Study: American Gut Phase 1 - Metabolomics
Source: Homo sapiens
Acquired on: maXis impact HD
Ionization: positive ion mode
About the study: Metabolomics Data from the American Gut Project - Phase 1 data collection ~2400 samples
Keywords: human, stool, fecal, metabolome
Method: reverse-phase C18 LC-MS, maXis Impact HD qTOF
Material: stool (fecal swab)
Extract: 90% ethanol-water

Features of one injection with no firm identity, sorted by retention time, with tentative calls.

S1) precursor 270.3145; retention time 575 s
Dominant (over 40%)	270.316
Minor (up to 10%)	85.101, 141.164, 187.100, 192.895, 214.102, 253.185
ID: Ion formula probably C18H40N+.

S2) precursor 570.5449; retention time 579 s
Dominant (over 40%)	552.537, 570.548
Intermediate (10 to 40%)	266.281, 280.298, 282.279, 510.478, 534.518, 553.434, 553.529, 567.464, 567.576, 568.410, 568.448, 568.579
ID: A weak lead: Cer 35:0;O3, C35H71NO4, [M+H]+.

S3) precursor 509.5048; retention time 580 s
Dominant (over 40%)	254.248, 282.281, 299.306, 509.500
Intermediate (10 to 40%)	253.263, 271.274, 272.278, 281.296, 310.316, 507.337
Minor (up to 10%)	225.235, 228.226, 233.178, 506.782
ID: Ion formula probably C32H65N2O2+. A better scan would help confirm this.

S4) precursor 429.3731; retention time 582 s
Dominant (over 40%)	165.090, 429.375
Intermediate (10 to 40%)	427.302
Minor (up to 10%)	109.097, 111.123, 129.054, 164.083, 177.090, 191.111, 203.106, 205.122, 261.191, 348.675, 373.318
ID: Ion formula C29H49O2+; adduct and structure open. A better scan would help confirm this. (p = 0.96).
Peak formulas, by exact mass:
- m/z 165.090 C10H13O2+
- m/z 177.090 C11H13O2+
- m/z 203.106 C13H15O2+
- m/z 205.122 C13H17O2+
- m/z 429.375 precursor

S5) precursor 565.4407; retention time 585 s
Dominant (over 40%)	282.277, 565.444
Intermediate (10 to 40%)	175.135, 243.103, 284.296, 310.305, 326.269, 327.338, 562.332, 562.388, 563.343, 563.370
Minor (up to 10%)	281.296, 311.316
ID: Ion formula probably C32H62NaO6+. This ion alone may not settle the call. Some main peaks are unassigned, so the spectrum may be mixed.

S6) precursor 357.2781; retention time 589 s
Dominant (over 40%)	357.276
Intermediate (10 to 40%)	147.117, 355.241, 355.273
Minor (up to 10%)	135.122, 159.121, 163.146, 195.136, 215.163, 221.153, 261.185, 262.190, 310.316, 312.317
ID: Small ions: 147.117 C11H15+. Formula: undetermined. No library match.

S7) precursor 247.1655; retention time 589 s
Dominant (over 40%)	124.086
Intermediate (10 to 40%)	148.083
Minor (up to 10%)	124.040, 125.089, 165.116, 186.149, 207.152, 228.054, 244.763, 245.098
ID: Ion formula probably C12H19N6+. A better scan would help confirm this. (p = 0.85).
Peak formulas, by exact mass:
- m/z 124.086 C6H10N3+

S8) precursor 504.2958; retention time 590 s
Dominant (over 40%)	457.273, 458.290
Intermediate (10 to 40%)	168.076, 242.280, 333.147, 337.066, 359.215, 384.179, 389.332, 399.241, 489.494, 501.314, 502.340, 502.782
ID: Mass differences fit CH2O2 to 458.290. Small ions: 168.076 C7H10N3O2+. Formula: undetermined. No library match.

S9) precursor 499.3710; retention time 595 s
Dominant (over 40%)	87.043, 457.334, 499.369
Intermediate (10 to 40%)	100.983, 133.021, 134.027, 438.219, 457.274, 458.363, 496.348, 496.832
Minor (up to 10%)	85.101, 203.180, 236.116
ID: Small ions: 87.043 C4H7O2+, 85.101 C6H13+. Formula: undetermined. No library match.

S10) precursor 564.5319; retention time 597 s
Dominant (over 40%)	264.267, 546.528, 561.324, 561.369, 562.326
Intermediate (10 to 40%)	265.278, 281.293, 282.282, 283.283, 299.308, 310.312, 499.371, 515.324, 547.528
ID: Ion formula C36H70NO3+; adduct and structure open. A better scan would help confirm this. Some main peaks are unassigned, so the spectrum may be mixed.

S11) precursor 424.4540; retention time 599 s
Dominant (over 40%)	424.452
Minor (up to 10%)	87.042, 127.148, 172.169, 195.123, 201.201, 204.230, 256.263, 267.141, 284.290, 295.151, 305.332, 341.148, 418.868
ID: Ion formula probably C28H58NO+. A better scan would help confirm this.

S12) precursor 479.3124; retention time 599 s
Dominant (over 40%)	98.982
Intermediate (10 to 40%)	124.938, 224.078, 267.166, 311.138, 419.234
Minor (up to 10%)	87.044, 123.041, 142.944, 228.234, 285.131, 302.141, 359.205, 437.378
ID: Ion formula probably C24H48O7P+. A better scan would help confirm this.

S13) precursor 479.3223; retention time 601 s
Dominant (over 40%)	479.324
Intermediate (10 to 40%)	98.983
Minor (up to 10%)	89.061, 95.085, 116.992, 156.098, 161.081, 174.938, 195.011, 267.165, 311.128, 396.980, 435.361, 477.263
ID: Ion formula probably C28H44N2NaO3+. This ion alone may not settle the call.

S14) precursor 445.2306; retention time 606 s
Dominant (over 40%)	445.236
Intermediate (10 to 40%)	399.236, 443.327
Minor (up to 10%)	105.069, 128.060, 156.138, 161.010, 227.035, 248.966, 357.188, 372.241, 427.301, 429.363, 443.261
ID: Small ions: 105.069 C8H9+. Formula: undetermined. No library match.

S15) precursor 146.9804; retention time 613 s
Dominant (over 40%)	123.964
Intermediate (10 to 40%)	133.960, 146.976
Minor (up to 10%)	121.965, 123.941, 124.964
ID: Reads as inorganic or metal-containing ion. (p = 0.80)

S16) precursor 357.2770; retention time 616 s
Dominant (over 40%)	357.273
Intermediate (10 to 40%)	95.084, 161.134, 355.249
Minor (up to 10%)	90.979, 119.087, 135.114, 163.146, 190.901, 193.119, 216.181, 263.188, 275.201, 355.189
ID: Formula: undetermined. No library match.

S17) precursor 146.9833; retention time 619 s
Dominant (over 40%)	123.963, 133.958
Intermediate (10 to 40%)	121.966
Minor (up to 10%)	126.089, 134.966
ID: Reads as inorganic or metal-containing ion. (p = 0.80)

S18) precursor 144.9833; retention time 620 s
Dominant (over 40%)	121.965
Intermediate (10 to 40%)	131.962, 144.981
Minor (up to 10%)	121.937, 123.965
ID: Ion formula probably C5H2N2NaS+. A better scan would help confirm this. Some main peaks are unassigned, so the spectrum may be mixed.

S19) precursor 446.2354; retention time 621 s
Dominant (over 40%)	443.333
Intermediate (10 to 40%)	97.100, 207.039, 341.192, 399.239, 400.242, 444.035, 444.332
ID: Ion formula probably C25H36NO4S+.

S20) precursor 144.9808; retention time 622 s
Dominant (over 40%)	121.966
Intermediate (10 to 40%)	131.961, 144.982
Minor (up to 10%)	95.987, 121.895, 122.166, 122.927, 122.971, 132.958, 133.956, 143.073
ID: Reads as inorganic or metal-containing ion. (p = 0.80)

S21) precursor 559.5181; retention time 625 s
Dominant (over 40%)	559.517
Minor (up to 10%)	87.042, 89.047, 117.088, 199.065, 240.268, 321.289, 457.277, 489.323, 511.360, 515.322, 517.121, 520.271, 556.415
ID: Ion formula probably C34H68N2NaO2+. This ion alone may not settle the call.

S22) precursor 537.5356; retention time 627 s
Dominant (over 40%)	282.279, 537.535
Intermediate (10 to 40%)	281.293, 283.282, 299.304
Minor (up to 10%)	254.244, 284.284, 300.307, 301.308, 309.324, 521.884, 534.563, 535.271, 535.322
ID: [M+H]+ of C34H68N2O2; a weak lead is N-[2-(hexadecanoylamino)ethyl]hexadecanamide, CCCCCCCCCCCCCCCC(=O)NCCNC(=O)CCCCCCCCCCCCCCC or something close to it. Likely class: Fatty Acyls. (p = 0.68).
Peak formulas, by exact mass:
- m/z 281.293 C18H37N2+
- m/z 282.279 C18H36NO+
- m/z 299.304 C18H39N2O+
- m/z 537.535 precursor
Structure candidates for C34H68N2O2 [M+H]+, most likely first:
- N-[2-(hexadecanoylamino)ethyl]hexadecanamide, CCCCCCCCCCCCCCCC(=O)NCCNC(=O)CCCCCCCCCCCCCCC 0.68
- none of these 0.32
